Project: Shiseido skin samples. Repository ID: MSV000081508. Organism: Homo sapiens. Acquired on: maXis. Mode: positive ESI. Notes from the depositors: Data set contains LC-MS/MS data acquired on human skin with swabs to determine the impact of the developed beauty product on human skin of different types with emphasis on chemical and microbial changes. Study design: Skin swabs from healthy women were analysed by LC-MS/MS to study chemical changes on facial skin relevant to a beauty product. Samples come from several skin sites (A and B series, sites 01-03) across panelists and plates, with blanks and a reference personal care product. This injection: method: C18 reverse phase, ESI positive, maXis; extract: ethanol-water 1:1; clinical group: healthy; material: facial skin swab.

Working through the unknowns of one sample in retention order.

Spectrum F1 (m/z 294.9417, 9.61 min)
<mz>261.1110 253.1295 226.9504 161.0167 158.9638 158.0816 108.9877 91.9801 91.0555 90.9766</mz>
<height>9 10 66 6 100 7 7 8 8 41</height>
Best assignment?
Probably not a sample metabolite as such: salt cluster ion, C4O4F6Na3+.

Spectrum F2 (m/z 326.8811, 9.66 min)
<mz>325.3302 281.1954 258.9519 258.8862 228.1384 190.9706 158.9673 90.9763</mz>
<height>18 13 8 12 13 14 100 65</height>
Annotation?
Likely inorganic or metal-containing ion. This scan alone may not settle the call.

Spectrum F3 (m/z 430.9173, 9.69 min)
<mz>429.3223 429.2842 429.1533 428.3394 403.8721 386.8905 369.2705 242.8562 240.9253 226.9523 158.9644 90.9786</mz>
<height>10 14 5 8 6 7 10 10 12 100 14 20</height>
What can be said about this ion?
Likely inorganic or metal-containing ion.

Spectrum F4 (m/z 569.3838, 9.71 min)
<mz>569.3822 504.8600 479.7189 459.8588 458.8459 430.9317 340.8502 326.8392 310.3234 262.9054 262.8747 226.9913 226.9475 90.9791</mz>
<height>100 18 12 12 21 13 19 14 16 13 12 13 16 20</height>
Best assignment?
Tentative composition C33H54NaO6+. This ion alone may not settle the call. Much of the strong signal is not assigned to this ion.

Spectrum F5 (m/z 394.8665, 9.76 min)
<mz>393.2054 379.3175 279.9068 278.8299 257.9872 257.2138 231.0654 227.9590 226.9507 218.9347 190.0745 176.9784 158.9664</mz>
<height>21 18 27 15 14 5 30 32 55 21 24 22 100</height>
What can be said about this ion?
Probably not a sample metabolite as such: salt cluster ion, C3H7O8Cl2Na5K+. This scan alone may not settle the call.

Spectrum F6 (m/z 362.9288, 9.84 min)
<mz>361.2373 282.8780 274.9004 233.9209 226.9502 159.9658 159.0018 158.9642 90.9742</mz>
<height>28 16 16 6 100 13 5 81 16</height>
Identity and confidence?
Likely inorganic or metal-containing ion.

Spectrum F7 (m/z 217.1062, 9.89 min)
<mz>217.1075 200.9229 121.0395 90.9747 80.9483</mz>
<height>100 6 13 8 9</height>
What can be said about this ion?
Likely inorganic or metal-containing ion. This scan alone may not settle the call.

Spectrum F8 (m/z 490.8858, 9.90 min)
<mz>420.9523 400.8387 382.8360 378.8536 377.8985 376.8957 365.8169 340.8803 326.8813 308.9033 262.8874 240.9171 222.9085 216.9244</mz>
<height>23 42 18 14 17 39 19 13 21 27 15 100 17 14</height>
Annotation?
No confident match or formula.

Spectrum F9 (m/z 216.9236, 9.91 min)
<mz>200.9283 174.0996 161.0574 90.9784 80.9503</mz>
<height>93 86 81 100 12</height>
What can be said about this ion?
Probably not a sample metabolite as such: salt cluster ion, C2H2O4ClNa4+. This scan alone may not settle the call.

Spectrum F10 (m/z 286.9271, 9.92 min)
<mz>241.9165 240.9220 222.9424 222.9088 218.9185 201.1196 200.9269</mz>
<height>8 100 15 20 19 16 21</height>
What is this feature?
Likely inorganic or metal-containing ion. This scan alone may not settle the call.

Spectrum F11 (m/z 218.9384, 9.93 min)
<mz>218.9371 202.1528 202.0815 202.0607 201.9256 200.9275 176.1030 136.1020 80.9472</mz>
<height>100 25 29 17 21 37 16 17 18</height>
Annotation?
Likely inorganic or metal-containing ion. This scan alone may not settle the call.

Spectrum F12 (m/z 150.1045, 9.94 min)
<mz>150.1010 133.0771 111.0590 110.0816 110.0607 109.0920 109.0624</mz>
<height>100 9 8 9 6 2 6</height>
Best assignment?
Tentative composition C8H12N3+. This scan alone may not settle the call.

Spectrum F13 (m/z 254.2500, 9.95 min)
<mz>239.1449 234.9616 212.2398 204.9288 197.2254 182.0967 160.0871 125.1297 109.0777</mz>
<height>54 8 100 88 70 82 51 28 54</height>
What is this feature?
Tentative composition C16H32NO+. This scan alone may not settle the call.

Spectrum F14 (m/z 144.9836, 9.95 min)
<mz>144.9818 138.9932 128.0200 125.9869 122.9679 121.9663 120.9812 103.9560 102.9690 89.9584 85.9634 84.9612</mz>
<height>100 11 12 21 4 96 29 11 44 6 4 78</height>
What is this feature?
Likely inorganic or metal-containing ion.

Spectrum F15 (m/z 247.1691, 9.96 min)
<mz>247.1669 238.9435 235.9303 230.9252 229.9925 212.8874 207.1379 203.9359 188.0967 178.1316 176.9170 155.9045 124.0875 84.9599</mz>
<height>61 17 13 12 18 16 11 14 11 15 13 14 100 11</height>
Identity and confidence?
Tentative composition C16H23O2+. This scan alone may not settle the call.

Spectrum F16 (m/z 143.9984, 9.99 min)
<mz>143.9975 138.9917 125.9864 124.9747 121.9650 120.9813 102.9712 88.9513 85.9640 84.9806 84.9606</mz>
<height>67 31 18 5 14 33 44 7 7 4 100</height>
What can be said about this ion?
Likely inorganic or metal-containing ion. This scan alone may not settle the call.

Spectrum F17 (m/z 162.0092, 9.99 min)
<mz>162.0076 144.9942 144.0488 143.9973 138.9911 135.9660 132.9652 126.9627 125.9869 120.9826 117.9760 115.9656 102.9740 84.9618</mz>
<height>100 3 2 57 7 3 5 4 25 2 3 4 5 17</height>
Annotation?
Likely inorganic or metal-containing ion.

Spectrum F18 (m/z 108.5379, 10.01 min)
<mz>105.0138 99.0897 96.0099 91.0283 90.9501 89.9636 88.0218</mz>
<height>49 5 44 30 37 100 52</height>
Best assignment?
Likely inorganic or metal-containing ion. This scan alone may not settle the call.

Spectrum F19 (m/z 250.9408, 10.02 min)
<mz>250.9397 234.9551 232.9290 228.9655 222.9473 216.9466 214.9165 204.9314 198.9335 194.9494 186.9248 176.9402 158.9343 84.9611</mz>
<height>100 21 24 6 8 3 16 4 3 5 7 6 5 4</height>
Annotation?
Likely inorganic or metal-containing ion.
